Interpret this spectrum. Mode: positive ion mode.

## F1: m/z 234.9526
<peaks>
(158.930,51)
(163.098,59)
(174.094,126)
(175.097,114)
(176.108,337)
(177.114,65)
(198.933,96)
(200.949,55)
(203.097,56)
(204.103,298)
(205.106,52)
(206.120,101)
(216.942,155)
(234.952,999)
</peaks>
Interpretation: Likely inorganic or metal-containing ion. A better scan would help confirm this. Observed at 88 s.

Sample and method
Mass spectrometer: impact
Preparation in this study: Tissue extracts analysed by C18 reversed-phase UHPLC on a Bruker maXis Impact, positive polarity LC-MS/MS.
Method: C18 RP-UHPLC positive maXis Impact
Material: standard mix
Run type: standard
MassIVE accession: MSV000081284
